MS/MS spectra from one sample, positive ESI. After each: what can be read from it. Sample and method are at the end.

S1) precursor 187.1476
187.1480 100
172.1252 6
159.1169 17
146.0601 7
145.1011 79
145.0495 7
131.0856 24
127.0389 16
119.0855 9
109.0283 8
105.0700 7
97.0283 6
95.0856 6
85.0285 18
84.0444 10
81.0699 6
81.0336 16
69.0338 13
Best ion formula, uncertain: C14H19+. Retention 253 s.
Annotated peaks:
- 81.0699 = C6H9+
- 95.0856 = C7H11+
- 105.0700 = C8H9+
- 119.0855 = C9H11+
- 131.0856 = C10H11+
- 145.1011 = C11H13+
- 159.1169 = C12H15+
- 187.1480 = precursor

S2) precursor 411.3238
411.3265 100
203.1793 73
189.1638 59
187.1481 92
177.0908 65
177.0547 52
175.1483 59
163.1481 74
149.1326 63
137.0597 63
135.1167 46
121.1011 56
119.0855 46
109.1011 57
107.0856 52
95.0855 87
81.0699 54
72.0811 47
Small ions: 163.1481 C12H19+, 149.1326 C11H17+, 135.1167 C10H15+, 121.1011 C9H13+, 119.0855 C9H11+, 109.1011 C8H13+, 107.0856 C8H11+, 95.0855 C7H11+, 81.0699 C6H9+, 72.0811 C4H10N+. No confident formula. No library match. Retention 254 s.

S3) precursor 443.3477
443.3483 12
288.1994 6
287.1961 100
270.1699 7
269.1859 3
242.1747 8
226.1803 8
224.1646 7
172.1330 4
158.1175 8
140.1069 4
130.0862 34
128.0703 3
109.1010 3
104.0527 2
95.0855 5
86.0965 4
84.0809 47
Best ion formula, uncertain: C24H47N2O5+. This scan alone may not settle the call. Retention 254 s.
Annotated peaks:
- 84.0809 = C5H10N+
- 86.0965 = C5H12N+
- 95.0855 = C7H11+
- 130.0862 = C6H12NO2+
- 158.1175 = C8H16NO2+
- 172.1330 = C9H18NO2+
- 224.1646 = C13H22NO2+
- 226.1803 = C13H24NO2+
- 242.1747 = C13H24NO3+
- 270.1699 = C14H24NO4+
- 287.1961 = C14H27N2O4+
- 443.3483 = precursor

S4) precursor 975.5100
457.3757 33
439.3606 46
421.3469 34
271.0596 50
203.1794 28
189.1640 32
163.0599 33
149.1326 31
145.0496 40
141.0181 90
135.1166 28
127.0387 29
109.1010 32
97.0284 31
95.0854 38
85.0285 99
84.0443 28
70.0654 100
Small ions: 149.1326 C11H17+, 145.0496 C6H9O4+, 135.1166 C10H15+, 109.1010 C8H13+, 97.0284 C5H5O2+, 95.0854 C7H11+, 85.0285 C4H5O2+, 84.0443 C4H6NO+, 70.0654 C4H8N+. No confident formula. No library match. Retention 255 s.

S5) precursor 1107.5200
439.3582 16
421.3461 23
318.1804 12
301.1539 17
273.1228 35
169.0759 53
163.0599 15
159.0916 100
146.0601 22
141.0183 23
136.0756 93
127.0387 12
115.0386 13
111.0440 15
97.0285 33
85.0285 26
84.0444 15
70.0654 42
Best ion formula, uncertain: C56H71N10O14+. Retention 255 s.
Annotated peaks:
- 70.0654 = C4H8N+
- 84.0444 = C4H6NO+
- 85.0285 = C4H5O2+
- 97.0285 = C5H5O2+
- 111.0440 = C6H7O2+
- 115.0386 = C5H7O3+
- 127.0387 = C6H7O3+
- 136.0756 = C8H10NO+
- 141.0183 = C6H5O4+
- 146.0601 = C9H8NO+
- 159.0916 = C10H11N2+
- 163.0599 = C6H11O5+
- 169.0759 = C11H9N2+
- 273.1228 = C15H17N2O3+
- 301.1539 = C17H21N2O3+
- 318.1804 = C17H24N3O3+
- 421.3461 = C30H45O+

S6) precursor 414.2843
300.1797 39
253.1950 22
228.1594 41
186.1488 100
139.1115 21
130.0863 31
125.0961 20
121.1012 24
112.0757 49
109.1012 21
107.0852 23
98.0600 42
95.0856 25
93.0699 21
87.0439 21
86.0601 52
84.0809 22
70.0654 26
Best ion formula, uncertain: C22H40NO6+. Retention 255 s.
Annotated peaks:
- 70.0654 = C4H8N+
- 84.0809 = C5H10N+
- 86.0601 = C4H8NO+
- 87.0439 = C4H7O2+
- 93.0699 = C7H9+
- 95.0856 = C7H11+
- 98.0600 = C5H8NO+
- 107.0852 = C8H11+
- 109.1012 = C8H13+
- 112.0757 = C6H10NO+
- 121.1012 = C9H13+
- 125.0961 = C8H13O+
- 130.0863 = C6H12NO2+
- 139.1115 = C9H15O+
- 186.1488 = C10H20NO2+
- 228.1594 = C12H22NO3+
- 253.1950 = C19H25+
- 300.1797 = C15H26NO5+

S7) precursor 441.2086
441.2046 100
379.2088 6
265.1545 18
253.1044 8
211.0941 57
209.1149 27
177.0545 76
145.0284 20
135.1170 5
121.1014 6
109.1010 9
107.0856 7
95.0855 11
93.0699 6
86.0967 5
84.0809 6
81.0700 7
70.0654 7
Small ions: 135.1170 C10H15+, 121.1014 C9H13+, 109.1010 C8H13+, 107.0856 C8H11+, 95.0855 C7H11+, 93.0699 C7H9+, 86.0967 C5H12N+, 84.0809 C5H10N+, 81.0700 C6H9+, 70.0654 C4H8N+. No confident formula. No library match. Retention 257 s.

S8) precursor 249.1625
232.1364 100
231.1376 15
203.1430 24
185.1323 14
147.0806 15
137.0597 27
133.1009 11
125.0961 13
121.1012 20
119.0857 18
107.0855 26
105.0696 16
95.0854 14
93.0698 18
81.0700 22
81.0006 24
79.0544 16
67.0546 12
Likely formula C11H21NO2S ([M+NH4]+, ion C11H25N2O2S+). Likely class: Sulfonyls. This scan alone may not settle the call. Retention 257 s.
Annotated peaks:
- 67.0546 = C5H7+
- 79.0544 = C6H7+
- 81.0006 = CH5O2S+
- 81.0700 = C6H9+
- 93.0698 = C7H9+
- 95.0854 = C7H11+
- 105.0696 = C8H9+
- 107.0855 = C8H11+
- 119.0857 = C9H11+
- 121.1012 = C9H13+
- 125.0961 = C8H13O+
- 133.1009 = C10H13+
- 232.1364 = C11H22NO2S+
Structure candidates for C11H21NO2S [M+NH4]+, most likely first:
- Rorifone, CS(=O)(=O)CCCCCCCCCC#N (0.40)
- none of these (0.60)

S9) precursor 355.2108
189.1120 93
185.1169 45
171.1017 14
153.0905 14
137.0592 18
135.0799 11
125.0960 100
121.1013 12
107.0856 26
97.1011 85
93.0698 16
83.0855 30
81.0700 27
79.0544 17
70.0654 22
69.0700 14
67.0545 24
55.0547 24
Small ions: 171.1017 C9H15O3+, 125.0960 C8H13O+, 121.1013 C9H13+, 107.0856 C8H11+, 97.1011 C7H13+, 93.0698 C7H9+, 83.0855 C6H11+, 81.0700 C6H9+, 79.0544 C6H7+, 70.0654 C4H8N+, 69.0700 C5H9+, 67.0545 C5H7+, 55.0547 C4H7+. No confident formula. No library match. Retention 257 s.

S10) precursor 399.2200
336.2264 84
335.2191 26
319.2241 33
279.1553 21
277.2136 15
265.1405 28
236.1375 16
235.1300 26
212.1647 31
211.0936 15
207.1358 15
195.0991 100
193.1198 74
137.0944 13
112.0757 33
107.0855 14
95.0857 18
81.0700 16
Small ions: 112.0757 C6H10NO+, 107.0855 C8H11+, 95.0857 C7H11+, 81.0700 C6H9+. No confident formula. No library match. Retention 258 s.

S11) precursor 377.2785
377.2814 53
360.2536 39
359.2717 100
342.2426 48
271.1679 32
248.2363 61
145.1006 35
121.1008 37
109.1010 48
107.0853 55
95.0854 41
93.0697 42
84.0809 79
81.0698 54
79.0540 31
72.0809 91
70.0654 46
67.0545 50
Best ion formula, uncertain: C22H37N2O3+. Retention 259 s.
Annotated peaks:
- 67.0545 = C5H7+
- 70.0654 = C4H8N+
- 72.0809 = C4H10N+
- 79.0540 = C6H7+
- 81.0698 = C6H9+
- 84.0809 = C5H10N+
- 93.0697 = C7H9+
- 95.0854 = C7H11+
- 107.0853 = C8H11+
- 109.1010 = C8H13+
- 121.1008 = C9H13+
- 145.1006 = C11H13+
- 248.2363 = C17H30N+
- 342.2426 = C22H32NO2+
- 360.2536 = C22H34NO3+
- 377.2814 = precursor
Structure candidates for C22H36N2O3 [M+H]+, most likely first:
- CC(=NO)C1CCC2C3CCC4CC(=NO)CCC4(C)C3C(C)(O)CC12C (0.10)
- none of these (0.90)

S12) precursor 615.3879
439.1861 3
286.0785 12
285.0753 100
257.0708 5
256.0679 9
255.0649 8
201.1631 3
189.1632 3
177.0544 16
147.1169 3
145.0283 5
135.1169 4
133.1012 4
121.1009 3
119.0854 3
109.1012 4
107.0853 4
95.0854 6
Best ion formula, uncertain: C36H55O8+. This scan alone may not settle the call. Retention 260 s.
Annotated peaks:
- 95.0854 = C7H11+
- 109.1012 = C8H13+
- 133.1012 = C10H13+
- 135.1169 = C10H15+
- 145.0283 = C9H5O2+
- 177.0544 = C10H9O3+
- 255.0649 = C15H11O4+
- 285.0753 = C16H13O5+

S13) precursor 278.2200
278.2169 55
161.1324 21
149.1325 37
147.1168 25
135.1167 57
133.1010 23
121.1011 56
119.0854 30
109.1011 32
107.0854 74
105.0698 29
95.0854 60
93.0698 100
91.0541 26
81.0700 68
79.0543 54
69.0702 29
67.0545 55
Best ion formula, uncertain: C18H29O2+. What was isolated is the M+1 isotope of that ion. Retention 260 s.

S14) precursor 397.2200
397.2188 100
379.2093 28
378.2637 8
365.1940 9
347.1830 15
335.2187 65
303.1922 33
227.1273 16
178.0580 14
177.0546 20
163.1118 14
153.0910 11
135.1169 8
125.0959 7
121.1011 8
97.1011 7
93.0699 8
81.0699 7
Mass differences fit H2O to 379.2093, CH4O to 365.1940. Small ions: 163.1118 C11H15O+, 135.1169 C10H15+, 125.0959 C8H13O+, 121.1011 C9H13+, 97.1011 C7H13+, 93.0699 C7H9+, 81.0699 C6H9+. Candidate ion formulas, none certain: C19H34NaO7+, score 0.43. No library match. Retention 260 s.

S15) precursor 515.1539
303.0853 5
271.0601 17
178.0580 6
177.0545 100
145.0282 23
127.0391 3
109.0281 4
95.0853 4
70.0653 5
Best ion formula, uncertain: C26H27O11+. Retention 261 s.
Annotated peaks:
- 145.0282 = C9H5O2+
- 177.0545 = C10H9O3+
- 271.0601 = C15H11O5+
- 303.0853 = C16H15O6+
Structure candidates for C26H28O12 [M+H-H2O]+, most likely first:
- COc1cc(C=CC(=O)OC2C(O)C(O)C(O)C(OC(=O)C=Cc3ccc(O)c(OC)c3)C2O)ccc1O (0.09)
- COc1cc(C=CC(=O)OC2C(O)C(O)C(OC(=O)C=Cc3ccc(O)c(OC)c3)C(O)C2O)ccc1O (0.06)
- none of these (0.85)

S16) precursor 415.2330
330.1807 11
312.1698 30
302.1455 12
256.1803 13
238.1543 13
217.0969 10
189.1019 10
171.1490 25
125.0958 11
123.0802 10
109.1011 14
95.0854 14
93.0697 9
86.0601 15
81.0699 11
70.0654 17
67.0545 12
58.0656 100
Tentatively Tentoxin, CC(C)CC1NC(=O)C(C)N(C)C(=O)CNC(=O)C(=Cc2ccccc2)N(C)C1=O or a related isomer (C22H30N4O4, [M+H]+). Retention 262 s.
Annotated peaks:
- 58.0656 = C3H8N+
- 67.0545 = C5H7+
- 70.0654 = C4H8N+
- 81.0699 = C6H9+
- 86.0601 = C4H8NO+
- 93.0697 = C7H9+
- 95.0854 = C7H11+
- 109.1011 = C8H13+
- 123.0802 = C8H11O+
- 125.0958 = C8H13O+
- 171.1490 = C9H19N2O+
- 189.1019 = C11H13N2O+
- 217.0969 = C12H13N2O2+
- 238.1543 = C12H20N3O2+
- 256.1803 = C16H22N3+
- 312.1698 = C18H22N3O2+
- 330.1807 = C18H24N3O3+
Structure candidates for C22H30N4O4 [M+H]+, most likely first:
- Tentoxin, CC(C)CC1NC(=O)C(C)N(C)C(=O)CNC(=O)C(=Cc2ccccc2)N(C)C1=O (0.58)
- CCC(C)C1NC(=O)C(C)N(C)C(=O)CNC(=O)C(=Cc2ccccc2)N(C)C1=O (in silico) (0.03)
- CCCCC1NC(=O)C(C)N(C)C(=O)CNC(=O)C(=Cc2ccccc2)N(C)C1=O (0.03)
- none of these (0.36)

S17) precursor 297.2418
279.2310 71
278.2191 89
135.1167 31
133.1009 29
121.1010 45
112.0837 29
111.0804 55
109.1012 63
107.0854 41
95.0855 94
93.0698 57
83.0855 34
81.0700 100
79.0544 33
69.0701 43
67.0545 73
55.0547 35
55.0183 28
Tentatively the lipid FA 18:1;O2 (C18H34O4, [M+H-H2O]+). Retention 263 s.
Annotated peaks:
- 55.0183 = C3H3O+
- 55.0547 = C4H7+
- 67.0545 = C5H7+
- 69.0701 = C5H9+
- 79.0544 = C6H7+
- 81.0700 = C6H9+
- 83.0855 = C6H11+
- 93.0698 = C7H9+
- 95.0855 = C7H11+
- 107.0854 = C8H11+
- 109.1012 = C8H13+
- 111.0804 = C7H11O+
- 121.1010 = C9H13+
- 133.1009 = C10H13+
- 135.1167 = C10H15+
- 279.2310 = C18H31O2+

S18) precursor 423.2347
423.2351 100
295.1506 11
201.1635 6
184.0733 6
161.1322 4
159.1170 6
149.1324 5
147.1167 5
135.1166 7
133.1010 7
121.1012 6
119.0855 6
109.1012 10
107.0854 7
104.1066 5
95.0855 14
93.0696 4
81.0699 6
Small ions: 161.1322 C12H17+, 159.1170 C12H15+, 149.1324 C11H17+, 147.1167 C11H15+, 135.1166 C10H15+, 133.1010 C10H13+, 121.1012 C9H13+, 119.0855 C9H11+, 109.1012 C8H13+, 107.0854 C8H11+, 104.1066 C5H14NO+, 95.0855 C7H11+, 93.0696 C7H9+, 81.0699 C6H9+. No confident formula. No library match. Retention 263 s.

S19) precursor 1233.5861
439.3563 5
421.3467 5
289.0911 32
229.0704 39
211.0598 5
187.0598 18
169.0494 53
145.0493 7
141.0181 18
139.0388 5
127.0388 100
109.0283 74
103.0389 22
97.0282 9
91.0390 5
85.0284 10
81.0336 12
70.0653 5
Best ion formula, uncertain: C59H93O27+. Retention 263 s.
Annotated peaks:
- 81.0336 = C5H5O+
- 85.0284 = C4H5O2+
- 91.0390 = C3H7O3+
- 97.0282 = C5H5O2+
- 103.0389 = C4H7O3+
- 109.0283 = C6H5O2+
- 127.0388 = C6H7O3+
- 139.0388 = C7H7O3+
- 141.0181 = C6H5O4+
- 145.0493 = C6H9O4+
- 169.0494 = C8H9O4+
- 187.0598 = C8H11O5+
- 211.0598 = C10H11O5+
- 229.0704 = C10H13O6+
- 289.0911 = C12H17O8+
- 421.3467 = C30H45O+
- 439.3563 = C30H47O2+

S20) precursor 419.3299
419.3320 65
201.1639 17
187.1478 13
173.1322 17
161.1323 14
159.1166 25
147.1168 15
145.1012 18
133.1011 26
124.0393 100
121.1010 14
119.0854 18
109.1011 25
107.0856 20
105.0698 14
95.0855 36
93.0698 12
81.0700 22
Best ion formula, uncertain: C30H43O+. Retention 265 s.
Annotated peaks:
- 81.0700 = C6H9+
- 93.0698 = C7H9+
- 95.0855 = C7H11+
- 105.0698 = C8H9+
- 107.0856 = C8H11+
- 109.1011 = C8H13+
- 119.0854 = C9H11+
- 121.1010 = C9H13+
- 133.1011 = C10H13+
- 145.1012 = C11H13+
- 147.1168 = C11H15+
- 159.1166 = C12H15+
- 161.1323 = C12H17+
- 173.1322 = C13H17+
- 187.1478 = C14H19+
- 201.1639 = C15H21+
- 419.3320 = precursor

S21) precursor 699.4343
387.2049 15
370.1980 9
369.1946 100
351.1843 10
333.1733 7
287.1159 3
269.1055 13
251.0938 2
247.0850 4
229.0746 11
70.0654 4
Candidate ion formulas, none certain: C36H64N2O9P+, score 0.10. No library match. Retention 266 s.

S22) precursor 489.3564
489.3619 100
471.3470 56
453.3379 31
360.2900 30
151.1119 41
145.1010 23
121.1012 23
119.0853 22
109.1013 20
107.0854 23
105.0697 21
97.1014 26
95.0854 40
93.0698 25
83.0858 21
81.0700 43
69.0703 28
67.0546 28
Mass differences fit H2O to 471.3470. Small ions: 151.1119 C10H15O+, 145.1010 C11H13+, 121.1012 C9H13+, 119.0853 C9H11+, 109.1013 C8H13+, 107.0854 C8H11+, 105.0697 C8H9+, 97.1014 C7H13+, 95.0854 C7H11+, 93.0698 C7H9+, 83.0858 C6H11+, 81.0700 C6H9+, 69.0703 C5H9+, 67.0546 C5H7+. No confident formula. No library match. Retention 266 s.

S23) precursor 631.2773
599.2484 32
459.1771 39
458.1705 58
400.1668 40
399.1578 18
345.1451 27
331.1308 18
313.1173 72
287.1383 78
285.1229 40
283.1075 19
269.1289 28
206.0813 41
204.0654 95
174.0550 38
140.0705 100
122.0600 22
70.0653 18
Tentatively C=CC1=C(C)C(=Cc2[nH]c(C3c4[nH]c(CC5NC(=O)C(C)=C5CCO)c(C)c4C(=O)C3C(=O)OC)c(CCC(=O)O)c2C)NC1=O or a related isomer (C34H38N4O8, [M+H]+). Likely class: Tetrapyrroles and derivatives. Retention 266 s.
Annotated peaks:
- 70.0653 = C4H8N+
- 122.0600 = C7H8NO+
- 140.0705 = C7H10NO2+
- 174.0550 = C10H8NO2+
- 204.0654 = C11H10NO3+
- 206.0813 = C11H12NO3+
- 269.1289 = C16H17N2O2+
- 283.1075 = C16H15N2O3+
- 285.1229 = C16H17N2O3+
- 287.1383 = C16H19N2O3+
- 313.1173 = C17H17N2O4+
- 331.1308 = C20H17N3O2+•
- 345.1451 = C18H21N2O5+
- 399.1578 = C26H23O4+
- 458.1705 = C26H24N3O5+
- 459.1771 = C23H27N2O8+
- 599.2484 = C33H35N4O7+
Structure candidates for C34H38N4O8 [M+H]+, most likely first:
- C=CC1=C(C)C(=Cc2[nH]c(C3c4[nH]c(CC5NC(=O)C(C)=C5CCO)c(C)c4C(=O)C3C(=O)OC)c(CCC(=O)O)c2C)NC1=O (0.40)
- C=CC1=C(C)C(c2[nH]c(C3c4[nH]c(Cc5[nH]c(C=O)c(C)c5CCO)c(C)c4C(=O)C3C(=O)OC)c(CCC(=O)O)c2C)NC1=O (0.03)
- none of these (0.57)

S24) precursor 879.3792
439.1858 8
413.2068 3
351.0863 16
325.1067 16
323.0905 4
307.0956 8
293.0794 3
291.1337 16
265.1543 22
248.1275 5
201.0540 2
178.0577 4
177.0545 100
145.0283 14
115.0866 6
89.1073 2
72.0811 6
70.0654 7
Best ion formula, uncertain: C48H55N4O12+. Retention 268 s.
Annotated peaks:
- 70.0654 = C4H8N+
- 72.0811 = C4H10N+
- 115.0866 = C5H11N2O+
- 145.0283 = C9H5O2+
- 177.0545 = C10H9O3+
- 248.1275 = C14H18NO3+
- 265.1543 = C14H21N2O3+
- 291.1337 = C15H19N2O4+
- 307.0956 = C19H15O4+
- 325.1067 = C19H17O5+
- 439.1858 = C24H27N2O6+

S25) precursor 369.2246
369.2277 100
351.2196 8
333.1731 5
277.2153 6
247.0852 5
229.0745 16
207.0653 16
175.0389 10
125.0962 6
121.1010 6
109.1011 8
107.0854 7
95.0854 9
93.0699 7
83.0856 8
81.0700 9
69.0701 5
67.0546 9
Small ions: 125.0962 C8H13O+, 121.1010 C9H13+, 109.1011 C8H13+, 107.0854 C8H11+, 95.0854 C7H11+, 93.0699 C7H9+, 83.0856 C6H11+, 81.0700 C6H9+, 69.0701 C5H9+, 67.0546 C5H7+. No confident formula. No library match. Retention 268 s.

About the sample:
Source given for the study: C57BL/6N
Mass spectrometer: Q Exactive
Study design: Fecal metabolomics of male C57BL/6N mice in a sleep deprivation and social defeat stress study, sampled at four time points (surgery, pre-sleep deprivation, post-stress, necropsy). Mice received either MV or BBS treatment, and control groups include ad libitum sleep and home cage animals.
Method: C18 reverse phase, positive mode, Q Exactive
Time: post stress
Latitude and longitude as deposited: 42.06 N, 87.67 W
Extract: methanol-water (1:1)
Material: control food
Data set: ONR Primary - Stool
Keywords: sleep, GNPS, ONR, Stool, Metabolomics
Repository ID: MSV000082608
